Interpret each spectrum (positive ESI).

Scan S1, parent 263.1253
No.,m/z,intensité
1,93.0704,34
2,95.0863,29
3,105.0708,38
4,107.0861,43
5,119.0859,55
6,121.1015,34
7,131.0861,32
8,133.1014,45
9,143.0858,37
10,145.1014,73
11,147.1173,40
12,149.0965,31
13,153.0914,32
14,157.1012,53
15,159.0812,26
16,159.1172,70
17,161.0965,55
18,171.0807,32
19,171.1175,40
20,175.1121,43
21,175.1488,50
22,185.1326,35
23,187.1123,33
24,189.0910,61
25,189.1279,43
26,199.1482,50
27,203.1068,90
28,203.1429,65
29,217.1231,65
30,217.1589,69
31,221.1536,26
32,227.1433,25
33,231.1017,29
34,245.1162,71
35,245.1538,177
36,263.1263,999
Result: Ion C13H20NaO4+, likely [M+Na]+ of C13H20O4; structure open. This ion alone may not settle the call. It comes off at 517 s.
Peak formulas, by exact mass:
- 263.1263 = precursor
- 245.1162 = C13H18NaO3+ (loss of H2O)
- 203.1068 = C13H15O2+ (loss of H5NaO2)
- 189.1279 = C13H17O+ (loss of H3NaO3)
- 189.0910 = C12H13O2+ (loss of CH7NaO2)
- 187.1123 = C13H15O+ (loss of H5NaO3)
- 175.1121 = C12H15O+ (loss of CH5NaO3)
- 171.1175 = C13H15+ (loss of H5NaO4)
- 171.0807 = C12H11O+ (loss of CH9NaO3)
- 161.0965 = C11H13O+
- 159.1172 = C12H15+
- 159.0812 = C11H11O+
- 153.0914 = C9H13O2+
- 149.0965 = C10H13O+
- 147.1173 = C11H15+
- 143.0858 = C11H11+
- 133.1014 = C10H13+
- 131.0861 = C10H11+
- 121.1015 = C9H13+
- 119.0859 = C9H11+
- 107.0861 = C8H11+
- 105.0708 = C8H9+
- 95.0863 = C7H11+
- 93.0704 = C7H9+

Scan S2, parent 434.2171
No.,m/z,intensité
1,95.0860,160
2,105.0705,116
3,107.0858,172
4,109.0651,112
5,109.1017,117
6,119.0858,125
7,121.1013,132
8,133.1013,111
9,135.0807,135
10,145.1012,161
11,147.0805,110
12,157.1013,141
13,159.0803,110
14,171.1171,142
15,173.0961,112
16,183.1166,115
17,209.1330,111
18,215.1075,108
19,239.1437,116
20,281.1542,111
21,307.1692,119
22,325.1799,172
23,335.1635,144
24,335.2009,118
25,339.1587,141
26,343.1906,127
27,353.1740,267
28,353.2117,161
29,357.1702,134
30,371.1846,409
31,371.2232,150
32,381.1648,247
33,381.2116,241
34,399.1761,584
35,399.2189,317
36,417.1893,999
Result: Fragments with one fitting formula: 171.1171 C13H15+, 147.0805 C10H11O+, 135.0807 C9H11O+, 133.1013 C10H13+, 121.1013 C9H13+, 119.0858 C9H11+, 109.1017 C8H13+, 109.0651 C7H9O+, 107.0858 C8H11+, 105.0705 C8H9+, 95.0860 C7H11+. It comes off at 475 s.

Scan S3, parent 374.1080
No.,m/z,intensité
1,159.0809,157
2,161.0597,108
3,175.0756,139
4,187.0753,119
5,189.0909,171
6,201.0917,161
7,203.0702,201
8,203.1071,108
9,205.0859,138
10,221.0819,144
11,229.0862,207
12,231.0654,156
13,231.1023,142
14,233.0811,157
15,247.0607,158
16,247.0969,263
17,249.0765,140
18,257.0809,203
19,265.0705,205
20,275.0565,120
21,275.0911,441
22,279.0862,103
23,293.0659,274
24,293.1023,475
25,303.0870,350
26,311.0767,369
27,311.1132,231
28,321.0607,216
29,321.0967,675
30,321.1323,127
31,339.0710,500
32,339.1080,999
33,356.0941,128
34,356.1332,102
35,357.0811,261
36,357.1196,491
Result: Ion C15H20NO10+, likely [M+NH4]+ of C15H16O10; structure open. It comes off at 80 s.

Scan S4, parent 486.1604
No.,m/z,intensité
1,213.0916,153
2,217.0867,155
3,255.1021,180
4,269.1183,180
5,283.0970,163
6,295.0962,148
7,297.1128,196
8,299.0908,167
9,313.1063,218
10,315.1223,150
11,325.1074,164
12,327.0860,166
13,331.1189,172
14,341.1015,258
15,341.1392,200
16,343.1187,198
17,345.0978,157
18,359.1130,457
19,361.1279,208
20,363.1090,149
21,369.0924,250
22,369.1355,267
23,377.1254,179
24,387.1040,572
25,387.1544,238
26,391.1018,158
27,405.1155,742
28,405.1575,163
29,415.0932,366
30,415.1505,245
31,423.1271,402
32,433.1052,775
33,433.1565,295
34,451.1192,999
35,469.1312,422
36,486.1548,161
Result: The ion is C21H28NO12+. It comes off at 179 s.

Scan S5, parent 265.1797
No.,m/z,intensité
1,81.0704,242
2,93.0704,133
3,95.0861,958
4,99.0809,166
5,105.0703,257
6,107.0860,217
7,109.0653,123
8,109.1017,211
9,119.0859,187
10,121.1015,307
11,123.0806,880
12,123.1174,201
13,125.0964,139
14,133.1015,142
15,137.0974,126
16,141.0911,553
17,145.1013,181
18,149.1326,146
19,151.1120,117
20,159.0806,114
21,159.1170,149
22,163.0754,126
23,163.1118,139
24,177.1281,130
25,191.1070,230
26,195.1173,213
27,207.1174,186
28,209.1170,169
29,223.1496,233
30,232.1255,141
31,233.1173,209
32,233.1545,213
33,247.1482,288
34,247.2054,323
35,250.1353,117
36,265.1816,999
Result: Ion formula probably C16H25O3+. It comes off at 635 s.
Peak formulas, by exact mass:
- 265.1816 = precursor
- 233.1545 = C15H21O2+ (loss of CH4O)
- 209.1170 = C12H17O3+ (loss of C4H8)
- 195.1173 = C15H15+ (loss of CH10O3)
- 191.1070 = C12H15O2+ (loss of C4H10O)
- 177.1281 = C12H17O+ (loss of C4H8O2)
- 163.1118 = C11H15O+
- 163.0754 = C10H11O2+
- 159.1170 = C12H15+
- 151.1120 = C10H15O+
- 149.1326 = C11H17+
- 141.0911 = C8H13O2+
- 137.0974 = C9H13O+
- 133.1015 = C10H13+
- 125.0964 = C8H13O+
- 123.1174 = C9H15+
- 123.0806 = C8H11O+
- 121.1015 = C9H13+
- 119.0859 = C9H11+
- 109.1017 = C8H13+
- 109.0653 = C7H9O+
- 107.0860 = C8H11+
- 105.0703 = C8H9+
- 99.0809 = C6H11O+
- 95.0861 = C7H11+
- 93.0704 = C7H9+
- 81.0704 = C6H9+

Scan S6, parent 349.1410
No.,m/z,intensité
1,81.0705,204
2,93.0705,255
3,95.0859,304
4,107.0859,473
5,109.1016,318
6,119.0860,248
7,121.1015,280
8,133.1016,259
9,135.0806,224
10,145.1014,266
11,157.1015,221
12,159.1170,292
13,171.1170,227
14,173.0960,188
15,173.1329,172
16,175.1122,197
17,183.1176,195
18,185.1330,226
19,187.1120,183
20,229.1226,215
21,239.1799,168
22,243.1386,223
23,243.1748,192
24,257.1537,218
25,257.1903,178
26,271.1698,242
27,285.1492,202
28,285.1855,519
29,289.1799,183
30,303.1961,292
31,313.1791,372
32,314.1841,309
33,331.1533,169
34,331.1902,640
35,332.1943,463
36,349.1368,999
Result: Fragments with one fitting formula: 173.1329 C13H17+, 171.1170 C13H15+, 159.1170 C12H15+, 135.0806 C9H11O+, 133.1016 C10H13+, 121.1015 C9H13+, 119.0860 C9H11+, 109.1016 C8H13+, 107.0859 C8H11+, 95.0859 C7H11+, 93.0705 C7H9+, 81.0705 C6H9+. It comes off at 554 s.

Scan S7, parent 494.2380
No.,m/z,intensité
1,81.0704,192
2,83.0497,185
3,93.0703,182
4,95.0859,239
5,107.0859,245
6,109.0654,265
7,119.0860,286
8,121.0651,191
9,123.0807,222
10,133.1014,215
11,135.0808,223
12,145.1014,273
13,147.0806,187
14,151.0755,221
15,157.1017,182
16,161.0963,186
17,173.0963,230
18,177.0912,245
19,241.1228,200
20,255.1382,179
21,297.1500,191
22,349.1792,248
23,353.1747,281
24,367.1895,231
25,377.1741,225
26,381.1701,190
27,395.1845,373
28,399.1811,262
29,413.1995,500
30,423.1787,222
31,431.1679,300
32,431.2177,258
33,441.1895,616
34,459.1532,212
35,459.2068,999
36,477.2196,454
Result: Ion formula probably C25H36NO9+. The call may need more than this one scan. It comes off at 401 s.
Peak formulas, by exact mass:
- 431.2177 = C20H33NO9+•
- 399.1811 = C23H27O6+ (loss of C2H9NO3)
- 381.1701 = C23H25O5+
- 353.1747 = C22H25O4+
- 297.1500 = C19H21O3+
- 255.1382 = C17H19O2+
- 241.1228 = C16H17O2+
- 177.0912 = C11H13O2+
- 173.0963 = C12H13O+
- 161.0963 = C11H13O+
- 151.0755 = C9H11O2+
- 147.0806 = C10H11O+
- 135.0808 = C9H11O+
- 133.1014 = C10H13+
- 123.0807 = C8H11O+
- 121.0651 = C8H9O+
- 119.0860 = C9H11+
- 109.0654 = C7H9O+
- 107.0859 = C8H11+
- 95.0859 = C7H11+
- 93.0703 = C7H9+
- 83.0497 = C5H7O+
- 81.0704 = C6H9+

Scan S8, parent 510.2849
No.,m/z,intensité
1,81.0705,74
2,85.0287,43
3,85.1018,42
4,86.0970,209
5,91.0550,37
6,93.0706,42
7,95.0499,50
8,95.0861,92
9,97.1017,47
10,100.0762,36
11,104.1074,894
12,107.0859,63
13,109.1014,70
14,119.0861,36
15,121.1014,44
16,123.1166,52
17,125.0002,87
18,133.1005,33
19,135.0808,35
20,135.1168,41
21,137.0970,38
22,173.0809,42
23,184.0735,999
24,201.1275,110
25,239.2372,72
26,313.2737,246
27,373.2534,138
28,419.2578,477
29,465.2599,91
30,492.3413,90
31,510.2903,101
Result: Fragments with one fitting formula: 109.1014 C8H13+, 107.0859 C8H11+, 104.1074 C5H14NO+, 95.0861 C7H11+, 95.0499 C6H7O+, 86.0970 C5H12N+, 81.0705 C6H9+. Often a marker: 104.1074 (choline); isomers are possible. It comes off at 629 s.

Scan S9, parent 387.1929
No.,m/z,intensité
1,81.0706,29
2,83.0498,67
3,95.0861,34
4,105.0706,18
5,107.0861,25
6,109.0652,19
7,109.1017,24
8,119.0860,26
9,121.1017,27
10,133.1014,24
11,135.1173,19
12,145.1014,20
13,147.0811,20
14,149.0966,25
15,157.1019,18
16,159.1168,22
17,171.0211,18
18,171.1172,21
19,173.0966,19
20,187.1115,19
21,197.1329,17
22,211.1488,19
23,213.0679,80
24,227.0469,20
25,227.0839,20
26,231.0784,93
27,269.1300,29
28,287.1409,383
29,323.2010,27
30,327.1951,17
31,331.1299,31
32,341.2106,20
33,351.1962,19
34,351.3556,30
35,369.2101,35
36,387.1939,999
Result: Fragments with one fitting formula: 171.1172 C13H15+, 159.1168 C12H15+, 149.0966 C10H13O+, 135.1173 C10H15+, 133.1014 C10H13+, 121.1017 C9H13+, 119.0860 C9H11+, 109.1017 C8H13+, 107.0861 C8H11+, 95.0861 C7H11+, 83.0498 C5H7O+, 81.0706 C6H9+. Tentative formulas, best first: C24H28NaO3+, score 0.11. It comes off at 600 s.

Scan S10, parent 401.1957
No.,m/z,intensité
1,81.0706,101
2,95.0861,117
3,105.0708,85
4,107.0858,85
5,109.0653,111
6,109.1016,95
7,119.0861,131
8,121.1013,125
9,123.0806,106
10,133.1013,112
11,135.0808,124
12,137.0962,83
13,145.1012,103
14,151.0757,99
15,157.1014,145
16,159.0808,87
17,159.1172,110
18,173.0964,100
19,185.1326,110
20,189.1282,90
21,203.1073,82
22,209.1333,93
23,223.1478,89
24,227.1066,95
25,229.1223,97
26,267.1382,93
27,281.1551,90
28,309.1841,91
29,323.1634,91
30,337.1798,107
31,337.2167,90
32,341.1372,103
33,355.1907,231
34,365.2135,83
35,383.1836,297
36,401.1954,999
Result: The ion is C23H29O6+. It comes off at 485 s.
Peak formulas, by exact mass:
- 401.1954 = precursor
- 355.1907 = C22H27O4+ (loss of CH2O2)
- 337.1798 = C22H25O3+ (loss of CH2O2 + H2O)
- 281.1551 = C19H21O2+
- 267.1382 = C18H19O2+
- 229.1223 = C15H17O2+
- 227.1066 = C15H15O2+
- 209.1333 = C16H17+
- 203.1073 = C13H15O2+
- 189.1282 = C13H17O+
- 185.1326 = C14H17+
- 173.0964 = C12H13O+
- 159.1172 = C12H15+
- 159.0808 = C11H11O+
- 151.0757 = C9H11O2+
- 137.0962 = C9H13O+
- 135.0808 = C9H11O+
- 133.1013 = C10H13+
- 123.0806 = C8H11O+
- 121.1013 = C9H13+
- 119.0861 = C9H11+
- 109.1016 = C8H13+
- 109.0653 = C7H9O+
- 107.0858 = C8H11+
- 105.0708 = C8H9+
- 95.0861 = C7H11+
- 81.0706 = C6H9+

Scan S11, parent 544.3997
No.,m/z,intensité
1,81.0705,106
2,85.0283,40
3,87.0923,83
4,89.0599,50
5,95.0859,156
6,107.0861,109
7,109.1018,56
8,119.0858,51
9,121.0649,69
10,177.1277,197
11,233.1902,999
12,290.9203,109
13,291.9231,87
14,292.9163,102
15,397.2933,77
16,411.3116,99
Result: Ion formula probably C33H54NO5+. It comes off at 677 s.
Peak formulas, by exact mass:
- 411.3116 = C24H43O5+
- 233.1902 = C16H25O+
- 177.1277 = C12H17O+
- 121.0649 = C8H9O+
- 119.0858 = C9H11+
- 109.1018 = C8H13+
- 107.0861 = C8H11+
- 95.0859 = C7H11+
- 85.0283 = C4H5O2+
- 81.0705 = C6H9+

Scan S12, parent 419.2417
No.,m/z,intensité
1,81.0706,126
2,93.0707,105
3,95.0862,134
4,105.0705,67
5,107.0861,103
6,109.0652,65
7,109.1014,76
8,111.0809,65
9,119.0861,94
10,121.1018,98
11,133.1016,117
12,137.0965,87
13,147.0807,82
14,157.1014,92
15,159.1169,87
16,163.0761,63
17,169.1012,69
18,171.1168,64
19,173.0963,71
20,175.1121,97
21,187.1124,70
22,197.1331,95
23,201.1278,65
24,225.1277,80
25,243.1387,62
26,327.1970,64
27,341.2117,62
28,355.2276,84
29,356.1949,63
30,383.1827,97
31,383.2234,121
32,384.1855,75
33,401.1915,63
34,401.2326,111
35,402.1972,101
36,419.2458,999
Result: Ion formula probably C24H35O6+. It comes off at 560 s.
Peak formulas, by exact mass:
- 419.2458 = precursor
- 401.2326 = C24H33O5+ (loss of H2O)
- 383.2234 = C24H31O4+ (loss of 2 H2O)
- 355.2276 = C23H31O3+ (loss of CH2O2 + H2O)
- 341.2117 = C22H29O3+ (loss of C2H6O3)
- 327.1970 = C21H27O3+ (loss of C3H8O3)
- 243.1387 = C16H19O2+
- 225.1277 = C16H17O+
- 201.1278 = C14H17O+
- 197.1331 = C15H17+
- 187.1124 = C13H15O+
- 175.1121 = C12H15O+
- 173.0963 = C12H13O+
- 171.1168 = C13H15+
- 169.1012 = C13H13+
- 163.0761 = C10H11O2+
- 159.1169 = C12H15+
- 147.0807 = C10H11O+
- 137.0965 = C9H13O+
- 133.1016 = C10H13+
- 121.1018 = C9H13+
- 119.0861 = C9H11+
- 111.0809 = C7H11O+
- 109.1014 = C8H13+
- 109.0652 = C7H9O+
- 107.0861 = C8H11+
- 105.0705 = C8H9+
- 95.0862 = C7H11+
- 93.0707 = C7H9+
- 81.0706 = C6H9+

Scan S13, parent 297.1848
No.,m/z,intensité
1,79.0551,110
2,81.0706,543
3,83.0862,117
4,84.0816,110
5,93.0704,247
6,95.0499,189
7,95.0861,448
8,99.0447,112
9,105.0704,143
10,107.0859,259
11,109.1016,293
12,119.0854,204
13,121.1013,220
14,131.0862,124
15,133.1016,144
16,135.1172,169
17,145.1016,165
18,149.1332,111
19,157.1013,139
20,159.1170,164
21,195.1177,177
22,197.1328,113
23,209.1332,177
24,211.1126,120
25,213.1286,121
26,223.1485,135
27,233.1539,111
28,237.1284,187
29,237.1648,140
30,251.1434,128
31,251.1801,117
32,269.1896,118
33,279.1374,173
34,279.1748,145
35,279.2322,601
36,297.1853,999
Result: Precursor loses H2O to 279.1748, CH2O2 to 251.1801, C2H6O to 251.1434, C2H4O2 to 237.1648. Fragments with one fitting formula: 159.1170 C12H15+, 149.1332 C11H17+, 135.1172 C10H15+, 133.1016 C10H13+, 131.0862 C10H11+, 121.1013 C9H13+, 119.0854 C9H11+, 109.1016 C8H13+, 107.0859 C8H11+, 105.0704 C8H9+, 99.0447 C5H7O2+, 95.0861 C7H11+, 95.0499 C6H7O+, 93.0704 C7H9+, 84.0816 C5H10N+, 83.0862 C6H11+, 81.0706 C6H9+. Often a marker: 84.0816 (lysine or pipecolate immonium); isomers are possible. It comes off at 610 s.

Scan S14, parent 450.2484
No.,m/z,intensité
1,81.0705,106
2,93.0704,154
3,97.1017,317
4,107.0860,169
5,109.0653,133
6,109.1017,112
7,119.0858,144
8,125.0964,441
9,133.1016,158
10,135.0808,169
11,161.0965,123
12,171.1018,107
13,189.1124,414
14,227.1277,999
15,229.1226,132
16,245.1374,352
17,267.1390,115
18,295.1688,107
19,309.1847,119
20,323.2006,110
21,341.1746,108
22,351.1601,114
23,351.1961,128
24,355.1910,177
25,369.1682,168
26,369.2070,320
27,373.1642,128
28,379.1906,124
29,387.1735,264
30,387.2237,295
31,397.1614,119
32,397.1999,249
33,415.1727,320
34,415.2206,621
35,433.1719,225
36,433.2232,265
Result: Ion C24H36NO7+, likely [M+NH4]+ of C24H32O7; structure open. It comes off at 478 s.
Peak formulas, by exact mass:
- 433.2232 = C24H33O7+ (loss of NH3)
- 379.1906 = C24H27O4+ (loss of H9NO3)
- 369.2070 = C23H29O4+ (loss of CH7NO3)
- 355.1910 = C22H27O4+ (loss of C2H9NO3)
- 351.1961 = C23H27O3+ (loss of CH9NO4)
- 351.1601 = C22H23O4+ (loss of C2H13NO3)
- 323.2006 = C22H27O2+
- 229.1226 = C15H17O2+
- 227.1277 = C12H19O4+
- 189.1124 = C9H17O4+
- 171.1018 = C9H15O3+
- 161.0965 = C11H13O+
- 135.0808 = C9H11O+
- 133.1016 = C10H13+
- 125.0964 = C8H13O+
- 119.0858 = C9H11+
- 109.1017 = C8H13+
- 109.0653 = C7H9O+
- 107.0860 = C8H11+
- 97.1017 = C7H13+
- 93.0704 = C7H9+
- 81.0705 = C6H9+

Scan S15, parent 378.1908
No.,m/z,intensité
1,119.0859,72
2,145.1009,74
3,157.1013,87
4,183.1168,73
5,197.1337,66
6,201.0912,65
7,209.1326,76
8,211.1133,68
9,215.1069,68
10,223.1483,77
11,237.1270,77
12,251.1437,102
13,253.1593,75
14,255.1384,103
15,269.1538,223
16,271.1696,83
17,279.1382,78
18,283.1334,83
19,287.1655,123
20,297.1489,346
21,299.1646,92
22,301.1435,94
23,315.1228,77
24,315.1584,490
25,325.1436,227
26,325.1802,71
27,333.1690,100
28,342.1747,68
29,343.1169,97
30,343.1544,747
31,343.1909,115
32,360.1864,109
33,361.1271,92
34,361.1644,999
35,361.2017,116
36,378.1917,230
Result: Ion C20H28NO6+, likely [M+NH4]+ of C20H24O6; structure open. It comes off at 404 s.

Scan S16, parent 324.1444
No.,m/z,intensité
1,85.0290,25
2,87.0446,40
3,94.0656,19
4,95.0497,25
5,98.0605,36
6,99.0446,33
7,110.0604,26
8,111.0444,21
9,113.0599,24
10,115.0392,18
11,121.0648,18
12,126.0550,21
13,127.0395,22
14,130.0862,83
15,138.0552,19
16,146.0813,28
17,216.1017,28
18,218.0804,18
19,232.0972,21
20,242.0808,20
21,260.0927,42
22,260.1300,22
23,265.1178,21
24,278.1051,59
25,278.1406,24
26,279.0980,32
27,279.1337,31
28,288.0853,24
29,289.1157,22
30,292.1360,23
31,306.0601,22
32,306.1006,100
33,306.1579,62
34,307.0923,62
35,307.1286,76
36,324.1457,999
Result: Precursor loses CH2O2 to 278.1406, CH2O2 + H2O to 260.1300, C8H13NO5 to 121.0648. Fragments with one fitting formula: 146.0813 C6H12NO3+, 138.0552 C7H8NO2+, 127.0395 C6H7O3+, 126.0550 C6H8NO2+, 121.0648 C8H9O+, 115.0392 C5H7O3+, 113.0599 C6H9O2+, 111.0444 C6H7O2+, 110.0604 C6H8NO+, 99.0446 C5H7O2+, 98.0605 C5H8NO+, 95.0497 C6H7O+, 94.0656 C6H8N+, 87.0446 C4H7O2+, 85.0290 C4H5O2+. It comes off at 59 s.

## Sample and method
Source given for the study: environmental samples
Mass spectrometer: Q Exactive
Preparation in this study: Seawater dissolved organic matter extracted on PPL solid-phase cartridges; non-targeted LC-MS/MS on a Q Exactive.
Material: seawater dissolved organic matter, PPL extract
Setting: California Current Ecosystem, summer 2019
Extract: PPL solid-phase extraction
Project: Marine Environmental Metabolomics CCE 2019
Tags: Metabolomics, Dissolved Organic Matter, DOM, Environmental Metabolomics, California Current Ecosystem
